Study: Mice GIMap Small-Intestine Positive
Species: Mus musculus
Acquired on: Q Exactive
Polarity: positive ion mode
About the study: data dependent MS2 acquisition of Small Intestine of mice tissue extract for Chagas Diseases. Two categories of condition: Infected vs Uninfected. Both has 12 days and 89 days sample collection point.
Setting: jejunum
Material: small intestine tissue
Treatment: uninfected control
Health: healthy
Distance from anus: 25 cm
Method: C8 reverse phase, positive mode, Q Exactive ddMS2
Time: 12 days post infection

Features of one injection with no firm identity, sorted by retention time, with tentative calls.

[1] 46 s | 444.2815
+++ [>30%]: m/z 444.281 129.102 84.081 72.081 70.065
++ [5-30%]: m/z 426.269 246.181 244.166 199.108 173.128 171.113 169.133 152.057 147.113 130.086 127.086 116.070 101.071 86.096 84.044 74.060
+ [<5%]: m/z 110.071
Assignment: Likely formula C20H37N5O6 ([M+H]+, ion C20H38N5O6+). This scan alone may not settle the call.
Fragment ions: 444.281: C20H38N5O6+ precursor; 246.181: C11H24N3O3+; 244.166: C11H22N3O3+; 199.108: C9H15N2O3+; 173.128: C8H17N2O2+; 171.113: C8H15N2O2+; 169.133: C9H17N2O+; 152.057: C5H6N5O+; 147.113: C6H15N2O2+; 130.086: C6H12NO2+; 129.102: C6H13N2O+; 127.086: C6H11N2O+; 116.070: C5H10NO2+; 110.071: C5H8N3+; 101.071: C4H9N2O+; 86.096: C5H12N+; 84.081: C5H10N+; 84.044: C4H6NO+; 74.060: C3H8NO+; 72.081: C4H10N+; 70.065: C4H8N+

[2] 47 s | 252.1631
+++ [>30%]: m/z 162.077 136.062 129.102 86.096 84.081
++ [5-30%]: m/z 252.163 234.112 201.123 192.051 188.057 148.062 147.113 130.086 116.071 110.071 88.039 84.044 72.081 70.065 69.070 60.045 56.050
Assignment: Ion formula probably C10H23N2O5+. The selected precursor is its M+1 isotope peak.

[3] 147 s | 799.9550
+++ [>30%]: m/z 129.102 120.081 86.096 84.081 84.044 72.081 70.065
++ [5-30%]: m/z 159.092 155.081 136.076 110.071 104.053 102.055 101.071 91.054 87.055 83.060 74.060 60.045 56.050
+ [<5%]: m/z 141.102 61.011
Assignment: Fragments with one fitting formula: 159.092 C10H11N2+, 155.081 C7H11N2O2+, 136.076 C8H10NO+, 129.102 C6H13N2O+, 120.081 C8H10N+, 110.071 C5H8N3+, 102.055 C4H8NO2+, 101.071 C4H9N2O+, 91.054 C7H7+, 87.055 C3H7N2O+, 86.096 C5H12N+, 84.081 C5H10N+, 84.044 C4H6NO+, 83.060 C4H7N2+, 74.060 C3H8NO+, 72.081 C4H10N+, 70.065 C4H8N+, 60.045 C2H6NO+, 56.050 C3H6N+.

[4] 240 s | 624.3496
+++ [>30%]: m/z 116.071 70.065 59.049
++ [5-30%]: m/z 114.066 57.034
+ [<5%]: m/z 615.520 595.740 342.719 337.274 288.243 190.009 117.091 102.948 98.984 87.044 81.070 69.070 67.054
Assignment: Ion formula probably C29H55NO11P+. This ion alone may not settle the call.
Fragment ions: 337.274: C21H37O3+; 116.071: C5H10NO2+; 98.984: H4O4P+; 70.065: C4H8N+; 59.049: C3H7O+; 57.034: C3H5O+

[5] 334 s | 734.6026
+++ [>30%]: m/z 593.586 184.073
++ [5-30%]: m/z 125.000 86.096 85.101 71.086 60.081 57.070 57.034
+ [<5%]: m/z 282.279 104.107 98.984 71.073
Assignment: Ion formula probably C41H85NO7P+. Likely class: Glycerophospholipids.
Fragment ions: 593.586: C39H77O3+; 184.073: C5H15NO4P+; 125.000: C2H6O4P+; 86.096: C5H12N+; 85.101: C6H13+; 71.086: C5H11+; 60.081: C3H10N+; 57.070: C4H9+; 57.034: C3H5O+

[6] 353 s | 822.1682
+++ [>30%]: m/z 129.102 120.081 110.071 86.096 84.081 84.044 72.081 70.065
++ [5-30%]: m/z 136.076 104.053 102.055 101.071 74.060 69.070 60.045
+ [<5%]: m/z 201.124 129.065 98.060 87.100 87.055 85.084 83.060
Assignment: Fragments with one fitting formula: 136.076 C8H10NO+, 129.102 C6H13N2O+, 120.081 C8H10N+, 110.071 C5H8N3+, 102.055 C4H8NO2+, 101.071 C4H9N2O+, 86.096 C5H12N+, 84.081 C5H10N+, 84.044 C4H6NO+, 74.060 C3H8NO+, 72.081 C4H10N+, 70.065 C4H8N+, 69.070 C5H9+, 60.045 C2H6NO+.

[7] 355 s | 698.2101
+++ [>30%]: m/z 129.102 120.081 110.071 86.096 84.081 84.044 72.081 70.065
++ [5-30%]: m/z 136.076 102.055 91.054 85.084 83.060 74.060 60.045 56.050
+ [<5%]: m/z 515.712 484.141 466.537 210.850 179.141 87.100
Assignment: Fragments with one fitting formula: 136.076 C8H10NO+, 129.102 C6H13N2O+, 120.081 C8H10N+, 110.071 C5H8N3+, 102.055 C4H8NO2+, 91.054 C7H7+, 86.096 C5H12N+, 84.081 C5H10N+, 84.044 C4H6NO+, 83.060 C4H7N2+, 74.060 C3H8NO+, 72.081 C4H10N+, 70.065 C4H8N+, 60.045 C2H6NO+, 56.050 C3H6N+.

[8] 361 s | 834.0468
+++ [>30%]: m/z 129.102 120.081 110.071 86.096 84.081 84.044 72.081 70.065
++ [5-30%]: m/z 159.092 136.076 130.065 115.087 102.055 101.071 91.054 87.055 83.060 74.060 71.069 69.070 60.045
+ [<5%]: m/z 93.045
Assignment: Fragments with one fitting formula: 159.092 C10H11N2+, 136.076 C8H10NO+, 130.065 C9H8N+, 129.102 C6H13N2O+, 120.081 C8H10N+, 115.087 C5H11N2O+, 110.071 C5H8N3+, 102.055 C4H8NO2+, 101.071 C4H9N2O+, 91.054 C7H7+, 87.055 C3H7N2O+, 86.096 C5H12N+, 84.081 C5H10N+, 84.044 C4H6NO+, 83.060 C4H7N2+, 74.060 C3H8NO+, 72.081 C4H10N+, 70.065 C4H8N+, 69.070 C5H9+, 60.045 C2H6NO+.

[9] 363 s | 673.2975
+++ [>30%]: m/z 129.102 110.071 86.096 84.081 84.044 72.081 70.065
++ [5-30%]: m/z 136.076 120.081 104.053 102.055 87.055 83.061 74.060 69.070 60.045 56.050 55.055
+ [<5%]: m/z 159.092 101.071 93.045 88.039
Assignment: Fragments with one fitting formula: 136.076 C8H10NO+, 129.102 C6H13N2O+, 120.081 C8H10N+, 110.071 C5H8N3+, 102.055 C4H8NO2+, 87.055 C3H7N2O+, 86.096 C5H12N+, 84.081 C5H10N+, 84.044 C4H6NO+, 83.061 C4H7N2+, 74.060 C3H8NO+, 72.081 C4H10N+, 70.065 C4H8N+, 69.070 C5H9+, 60.045 C2H6NO+, 56.050 C3H6N+, 55.055 C4H7+.

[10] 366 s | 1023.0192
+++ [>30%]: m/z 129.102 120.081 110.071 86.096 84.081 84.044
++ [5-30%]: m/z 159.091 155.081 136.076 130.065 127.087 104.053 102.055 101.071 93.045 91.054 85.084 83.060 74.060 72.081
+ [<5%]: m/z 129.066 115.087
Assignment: Fragments with one fitting formula: 155.081 C7H11N2O2+, 136.076 C8H10NO+, 130.065 C9H8N+, 129.102 C6H13N2O+, 127.087 C6H11N2O+, 120.081 C8H10N+, 110.071 C5H8N3+, 102.055 C4H8NO2+, 101.071 C4H9N2O+, 93.045 C5H5N2+, 91.054 C7H7+, 86.096 C5H12N+, 84.081 C5H10N+, 84.044 C4H6NO+, 83.060 C4H7N2+, 74.060 C3H8NO+, 72.081 C4H10N+.

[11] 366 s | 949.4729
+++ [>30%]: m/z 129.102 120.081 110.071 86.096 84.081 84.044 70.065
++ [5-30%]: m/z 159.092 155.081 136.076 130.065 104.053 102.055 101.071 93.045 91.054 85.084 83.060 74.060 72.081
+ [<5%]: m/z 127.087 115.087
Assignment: Fragments with one fitting formula: 159.092 C10H11N2+, 155.081 C7H11N2O2+, 136.076 C8H10NO+, 130.065 C9H8N+, 129.102 C6H13N2O+, 120.081 C8H10N+, 110.071 C5H8N3+, 102.055 C4H8NO2+, 101.071 C4H9N2O+, 93.045 C5H5N2+, 91.054 C7H7+, 86.096 C5H12N+, 84.081 C5H10N+, 84.044 C4H6NO+, 83.060 C4H7N2+, 74.060 C3H8NO+, 72.081 C4H10N+, 70.065 C4H8N+.

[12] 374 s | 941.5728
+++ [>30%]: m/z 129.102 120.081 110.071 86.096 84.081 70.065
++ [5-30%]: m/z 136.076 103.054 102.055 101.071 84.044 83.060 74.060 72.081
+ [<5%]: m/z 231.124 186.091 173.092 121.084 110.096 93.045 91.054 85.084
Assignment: Fragments with one fitting formula: 136.076 C8H10NO+, 129.102 C6H13N2O+, 120.081 C8H10N+, 110.071 C5H8N3+, 103.054 C8H7+, 102.055 C4H8NO2+, 101.071 C4H9N2O+, 86.096 C5H12N+, 84.081 C5H10N+, 84.044 C4H6NO+, 83.060 C4H7N2+, 74.060 C3H8NO+, 72.081 C4H10N+, 70.065 C4H8N+.

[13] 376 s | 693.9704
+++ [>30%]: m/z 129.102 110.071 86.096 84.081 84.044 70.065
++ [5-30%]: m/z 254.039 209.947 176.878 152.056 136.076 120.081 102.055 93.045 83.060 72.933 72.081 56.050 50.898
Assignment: Fragments with one fitting formula: 136.076 C8H10NO+, 129.102 C6H13N2O+, 120.081 C8H10N+, 110.071 C5H8N3+, 102.055 C4H8NO2+, 93.045 C5H5N2+, 86.096 C5H12N+, 84.081 C5H10N+, 84.044 C4H6NO+, 83.060 C4H7N2+, 72.081 C4H10N+, 70.065 C4H8N+, 56.050 C3H6N+.

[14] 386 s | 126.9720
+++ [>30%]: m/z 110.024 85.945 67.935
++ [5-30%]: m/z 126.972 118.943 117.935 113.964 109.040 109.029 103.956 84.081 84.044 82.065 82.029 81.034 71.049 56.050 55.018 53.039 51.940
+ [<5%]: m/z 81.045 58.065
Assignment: Reads as chromium adduct ion (CrC2H5NO2+).
